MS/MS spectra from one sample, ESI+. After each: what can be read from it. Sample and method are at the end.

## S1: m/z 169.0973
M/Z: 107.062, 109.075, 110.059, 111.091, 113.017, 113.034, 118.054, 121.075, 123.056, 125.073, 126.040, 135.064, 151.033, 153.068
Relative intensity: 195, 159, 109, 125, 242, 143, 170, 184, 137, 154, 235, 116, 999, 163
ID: Ion C8H13N2O2+, likely [M+H]+ of C8H12N2O2; structure open. Much of the strong signal is not assigned to this ion. Retention 148 s.

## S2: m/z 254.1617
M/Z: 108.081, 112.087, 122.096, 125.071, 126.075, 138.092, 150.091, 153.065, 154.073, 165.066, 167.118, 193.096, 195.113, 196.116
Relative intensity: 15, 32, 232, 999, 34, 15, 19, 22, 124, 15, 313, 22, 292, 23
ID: Formula candidates: C11H20N5O2+ (score 0.40, explains 90%). By mass alone: 167.118 C9H15N2O+, 125.071 C6H9N2O+, 122.096 C8H12N+. Retention 165 s.

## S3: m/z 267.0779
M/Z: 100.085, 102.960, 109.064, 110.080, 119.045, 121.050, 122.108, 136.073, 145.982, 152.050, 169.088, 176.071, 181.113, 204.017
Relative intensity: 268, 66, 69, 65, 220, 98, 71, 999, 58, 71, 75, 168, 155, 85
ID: By mass alone: 152.050 C11H6N+. Retention 176 s.

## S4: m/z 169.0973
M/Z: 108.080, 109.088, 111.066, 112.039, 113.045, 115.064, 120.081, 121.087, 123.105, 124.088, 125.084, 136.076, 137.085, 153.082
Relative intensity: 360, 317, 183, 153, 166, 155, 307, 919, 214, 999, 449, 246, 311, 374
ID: Ion C8H13N2O2+, likely [M+H]+ of C8H12N2O2; structure open. Retention 189 s.

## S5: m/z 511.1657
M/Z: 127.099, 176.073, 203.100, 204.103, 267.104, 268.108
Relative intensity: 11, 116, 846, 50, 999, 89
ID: Ion formula probably C20H32N4NaO6S2+. A better scan would help confirm this. Confidence 0.86. Retention 191 s.
Chance of each structure for C10H16N2O3S [2M+Na]+: Cyclo(L-Pro-OMet), C[S+]([O-])CCC1NC(=O)C2CCCN2C1=O (0.30); none of these (0.70)
Peaks: 203.100: C6H16N2NaO4+; 176.073: C7H14NO2S+

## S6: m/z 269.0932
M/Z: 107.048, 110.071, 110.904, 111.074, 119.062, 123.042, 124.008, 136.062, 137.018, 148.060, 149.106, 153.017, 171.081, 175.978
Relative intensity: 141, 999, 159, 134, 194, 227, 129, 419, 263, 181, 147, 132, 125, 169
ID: By mass alone: 148.060 C5H10NO4+. Retention 219 s.

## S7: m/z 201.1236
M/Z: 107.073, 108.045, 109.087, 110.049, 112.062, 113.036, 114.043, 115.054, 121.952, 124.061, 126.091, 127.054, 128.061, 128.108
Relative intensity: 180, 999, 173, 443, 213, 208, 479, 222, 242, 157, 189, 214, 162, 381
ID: Ion formula probably C9H17N2O3+. A better scan would help confirm this. Confidence 0.78. Retention 222 s.
Peaks: 128.108: C7H14NO+; 126.091: C7H12NO+; 108.045: C6H6NO+; 107.073: C7H9N+•

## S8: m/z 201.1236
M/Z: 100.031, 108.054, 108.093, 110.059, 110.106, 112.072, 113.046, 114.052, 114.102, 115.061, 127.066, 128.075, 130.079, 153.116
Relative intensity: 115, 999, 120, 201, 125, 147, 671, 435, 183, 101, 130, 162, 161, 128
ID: Ion formula probably C9H17N2O3+. A better scan would help confirm this. Retention 242 s.

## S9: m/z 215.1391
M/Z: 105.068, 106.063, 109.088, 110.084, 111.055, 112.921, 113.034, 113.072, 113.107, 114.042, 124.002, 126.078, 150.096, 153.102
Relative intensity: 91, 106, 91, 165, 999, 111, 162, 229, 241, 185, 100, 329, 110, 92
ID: Ion C10H19N2O3+, likely [M+H]+ of C10H18N2O3; structure open. A better scan would help confirm this. Confidence 0.84. Retention 249 s.
Peaks: 153.102: C8H13N2O+; 113.107: C6H13N2+; 113.072: C5H9N2O+; 113.034: C4H5N2O2+; 111.055: C5H7N2O+

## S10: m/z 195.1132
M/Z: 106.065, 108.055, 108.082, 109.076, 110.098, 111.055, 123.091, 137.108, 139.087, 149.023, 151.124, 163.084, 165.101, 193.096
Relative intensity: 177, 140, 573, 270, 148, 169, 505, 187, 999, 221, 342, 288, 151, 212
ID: Ion C10H15N2O2+, likely [M+H]+ of C10H14N2O2; structure open. Confidence 0.76. Retention 281 s.
Peaks: 165.101: C9H13N2O+; 151.124: C9H15N2+; 139.087: C7H11N2O+; 137.108: C8H13N2+; 111.055: C5H7N2O+; 109.076: C6H9N2+; 108.082: C7H10N+; 106.065: C7H8N+

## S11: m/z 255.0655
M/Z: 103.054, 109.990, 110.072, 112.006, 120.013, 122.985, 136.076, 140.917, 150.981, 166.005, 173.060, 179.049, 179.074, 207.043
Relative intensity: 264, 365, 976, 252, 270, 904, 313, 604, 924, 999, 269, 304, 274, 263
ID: By mass alone: 136.076 C8H10NO+, 110.072 C5H8N3+. Retention 300 s.

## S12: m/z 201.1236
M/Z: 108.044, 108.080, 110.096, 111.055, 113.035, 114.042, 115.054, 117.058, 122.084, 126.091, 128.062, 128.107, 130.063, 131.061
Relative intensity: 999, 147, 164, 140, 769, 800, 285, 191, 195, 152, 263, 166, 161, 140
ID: Ion formula probably C9H17N2O3+. Confidence 0.83. Retention 318 s.
Peaks: 131.061: C8H7N2+; 128.107: C7H14NO+; 126.091: C7H12NO+; 122.084: C7H10N2+•; 117.058: C8H7N+•; 113.035: C4H5N2O2+; 111.055: C5H7N2O+; 110.096: C7H12N+; 108.080: C7H10N+; 108.044: C6H6NO+

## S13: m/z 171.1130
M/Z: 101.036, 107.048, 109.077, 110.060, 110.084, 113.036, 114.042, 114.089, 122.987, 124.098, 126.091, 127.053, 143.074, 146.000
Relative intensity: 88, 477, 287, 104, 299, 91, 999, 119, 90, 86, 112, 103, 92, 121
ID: Ion C8H15N2O2+, likely [M+H]+ of C8H14N2O2; structure open. Confidence 0.90. Retention 325 s.
Chance of each structure: Dopamine, NCCc1ccc(O)c(O)c1 as [M+NH4]+ (0.07); 2,4-diethoxy-5-methyl-1H-imidazole, CCOc1nc(OCC)c(C)[nH]1 as [M+H]+ (0.03); none of these (0.90)
Peaks: 126.091: C7H12NO+; 110.060: C6H8NO+; 107.048: C7H7O+

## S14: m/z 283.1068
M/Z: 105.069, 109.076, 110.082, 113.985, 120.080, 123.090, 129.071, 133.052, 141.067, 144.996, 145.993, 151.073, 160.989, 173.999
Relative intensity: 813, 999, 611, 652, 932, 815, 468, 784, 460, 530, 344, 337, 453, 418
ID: By mass alone: 120.080 C8H10N+, 109.076 C6H9N2+. Retention 332 s.

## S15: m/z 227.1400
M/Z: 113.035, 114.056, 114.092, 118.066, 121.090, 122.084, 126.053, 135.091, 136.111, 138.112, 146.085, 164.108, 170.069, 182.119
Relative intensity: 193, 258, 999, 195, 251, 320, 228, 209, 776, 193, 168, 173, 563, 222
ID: Losses from the precursor: CH3NO to 182.119. By mass alone: 135.091 C8H11N2+. Retention 340 s.

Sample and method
Organism listed for the study: Environmental
Mass spectrometer: Agilent 6545 LC/Q-TOF
Treatment: MycophenolateMofetil
Medium: GAM medium
Study: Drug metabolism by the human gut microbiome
